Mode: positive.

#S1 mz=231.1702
[72.081, 0.368] [C4H10N+];
[84.081, 0.036];
[86.096, 1.000] [C5H12N+];
[101.023, 0.069] [C4H5O3+];
[111.044, 0.045] [C6H7O2+];
[118.086, 0.044] [C5H12NO2+];
[130.086, 0.039];
[132.102, 0.050] [C6H14NO2+ (C5H9NO lost)];
[139.039, 0.037];
[153.055, 0.039];
[167.070, 0.042];
[185.165, 0.078] [C10H21N2O+ (CH2O2 lost)];
[195.065, 0.030];
[203.081, 0.044];
[213.075, 0.030];
[213.102, 0.056];
[214.050, 0.029];
[231.169, 0.285] [precursor]
What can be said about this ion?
Tentatively ValylIsoleucine, CCC(C)C(NC(=O)C(N)C(C)C)C(=O)O or a related isomer (C11H22N2O3, [M+H]+). Class: Carboxylic acids and derivatives. Confidence 0.52. Eluted at 7.1 min.

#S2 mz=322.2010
[70.065, 0.017] [C4H8N+];
[126.055, 0.026] [C6H8NO2+];
[138.055, 0.086] [C7H8NO2+];
[144.065, 0.022] [C6H10NO3+];
[160.097, 0.013] [C7H14NO3+];
[168.065, 0.034] [C8H10NO3+];
[186.076, 0.024] [C8H12NO4+];
[192.175, 0.013] [C13H22N+];
[194.081, 0.012] [C10H12NO3+];
[272.149, 0.012];
[276.123, 0.015];
[277.117, 0.017];
[290.123, 0.029];
[290.160, 0.017];
[304.082, 0.020];
[304.156, 0.014];
[305.113, 0.019];
[322.201, 1.000] [precursor]
Which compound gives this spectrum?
Ion formula probably C18H28NO4+. Confidence 0.52. Eluted at 7.1 min.

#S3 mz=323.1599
[85.029, 0.039] [C4H5O2+];
[86.096, 0.026] [C5H12N+];
[138.055, 0.029] [C7H8NO2+];
[233.128, 0.029] [C13H17N2O2+ (C3H6O3 lost)];
[243.113, 0.026] [C14H15N2O2+ (C2H8O3 lost)];
[259.109, 0.046] [C14H15N2O3+ (C2H8O2 lost)];
[260.092, 0.030] [C14H14NO4+ (C2H9NO lost)];
[261.123, 0.082] [C14H17N2O3+ (C2H6O2 lost)];
[263.102, 0.042] [C13H15N2O4+ (C3H8O lost)];
[277.119, 0.072] [C14H17N2O4+ (C2H6O lost)];
[277.155, 0.030] [C15H21N2O3+ (CH2O2 lost)];
[279.134, 0.045] [C14H19N2O4+ (C2H4O lost)];
[287.103, 0.056];
[291.097, 0.032];
[305.114, 0.292];
[305.149, 0.125] [C16H21N2O4+ (H2O lost)];
[306.097, 0.055];
[323.159, 1.000] [precursor]
Identity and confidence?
Ion formula probably C16H23N2O5+. The call may need more than this one scan. Confidence 0.54. Eluted at 7.1 min.
Possible structures for C16H22N2O5 [M+H]+ (probability): 0.32 COC(=O)CCC(NC(=O)C(N)Cc1ccccc1)C(=O)OC; 0.68 something else

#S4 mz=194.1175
[91.054, 0.012] [C7H7+];
[121.089, 0.014] [C8H11N+•];
[134.060, 0.011] [C8H8NO+ (C3H8O lost)];
[134.096, 0.012] [C9H12N+ (C2H4O2 lost)];
[136.062, 0.010];
[145.050, 0.007];
[148.076, 0.014] [C9H10NO+ (C2H6O lost)];
[148.112, 0.017] [C10H14N+ (CH2O2 lost)];
[152.071, 0.007] [C8H10NO2+ (C3H6 lost)];
[162.055, 0.014];
[162.091, 0.026] [C10H12NO+ (CH4O lost)];
[166.086, 0.039] [C9H12NO2+ (C2H4 lost)];
[170.973, 0.007];
[176.035, 0.020];
[176.071, 0.040];
[176.107, 0.088] [C11H14NO+ (H2O lost)];
[176.143, 0.006];
[194.118, 1.000] [precursor]
What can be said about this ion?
Likely formula C11H15NO2 ([M+H]+, ion C11H16NO2+). Confidence 0.86. Eluted at 7.1 min.

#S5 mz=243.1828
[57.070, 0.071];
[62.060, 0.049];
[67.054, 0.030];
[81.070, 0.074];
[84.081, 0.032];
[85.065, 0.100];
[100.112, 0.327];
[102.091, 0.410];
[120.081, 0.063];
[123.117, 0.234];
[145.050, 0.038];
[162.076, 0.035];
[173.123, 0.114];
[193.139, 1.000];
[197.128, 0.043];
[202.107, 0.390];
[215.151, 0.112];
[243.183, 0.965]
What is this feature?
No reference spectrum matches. No formula scored well. Neutral losses: C2H4 to 215.151. Low-mass fragments fit 123.117 C9H15+, 120.081 C8H10N+, 102.091 C5H12NO+, 100.112 C6H14N+, 81.070 C6H9+, 57.070 C4H9+. Eluted at 7.1 min.

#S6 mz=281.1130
[191.117, 0.034] [C11H15N2O+ (C2H2O4 lost)];
[193.134, 0.098] [C11H17N2O+ (C2O4 lost)];
[207.113, 0.050] [C11H15N2O2+ (C2H2O3 lost)];
[219.113, 0.049] [C12H15N2O2+ (CH2O3 lost)];
[219.149, 0.048];
[221.092, 0.087] [C11H13N2O3+ (C2H4O2 lost)];
[235.107, 0.056] [C12H15N2O3+ (CH2O2 lost)];
[235.144, 0.048];
[236.091, 0.033] [C12H14NO4+ (CH3NO lost)];
[237.123, 0.114] [C12H17N2O3+ (CO2 lost)];
[245.092, 0.035] [C13H13N2O3+ (2 H2O lost)];
[245.128, 0.164];
[249.086, 0.056] [C12H13N2O4+ (CH4O lost)];
[263.103, 0.213] [C13H15N2O4+ (H2O lost)];
[263.138, 0.342];
[264.086, 0.056] [C13H14NO5+ (NH3 lost)];
[264.123, 0.056];
[281.113, 1.000] [precursor]
Which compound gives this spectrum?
Ion formula probably C13H17N2O5+. The call may need more than this one scan. Confidence 0.80. Eluted at 7.1 min.

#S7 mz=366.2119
[58.065, 0.094] [C3H8N+];
[88.076, 0.164] [C4H10NO+];
[116.071, 0.108] [C5H10NO2+];
[124.076, 0.130] [C7H10NO+];
[128.071, 0.110] [C6H10NO2+];
[132.102, 0.109] [C6H14NO2+];
[170.081, 0.252] [C8H12NO3+];
[174.113, 1.000] [C8H16NO3+];
[188.092, 0.158] [C8H14NO4+];
[188.128, 0.272] [C9H18NO3+];
[334.186, 0.132] [C15H28NO7+ (CH4O lost)];
[348.108, 0.170];
[348.122, 0.102];
[348.148, 0.092];
[348.157, 0.114];
[348.182, 0.096];
[349.138, 0.093];
[366.211, 0.410] [precursor]
Best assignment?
Likely formula C16H31NO8 ([M+H]+, ion C16H32NO8+). Confidence 0.81. Eluted at 7.1 min.

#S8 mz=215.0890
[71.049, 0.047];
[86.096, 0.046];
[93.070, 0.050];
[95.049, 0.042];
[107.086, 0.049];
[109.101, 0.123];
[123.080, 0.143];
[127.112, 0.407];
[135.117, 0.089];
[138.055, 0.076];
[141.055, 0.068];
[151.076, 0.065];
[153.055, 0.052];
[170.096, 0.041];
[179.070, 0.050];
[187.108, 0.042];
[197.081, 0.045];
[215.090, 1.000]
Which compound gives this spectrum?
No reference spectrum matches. No formula scored well. Low-mass fragments fit 141.055 C7H9O3+, 138.055 C7H8NO2+, 71.049 C4H7O+. Eluted at 7.1 min.

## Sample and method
Source given for the study: environmental samples
Study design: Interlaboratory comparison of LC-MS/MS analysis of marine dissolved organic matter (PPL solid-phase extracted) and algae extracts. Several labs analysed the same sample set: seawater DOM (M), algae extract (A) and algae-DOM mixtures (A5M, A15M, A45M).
Run details: material: marine dissolved organic matter, PPL extract; extract: PPL solid-phase extraction; method: laboratory 24
Study: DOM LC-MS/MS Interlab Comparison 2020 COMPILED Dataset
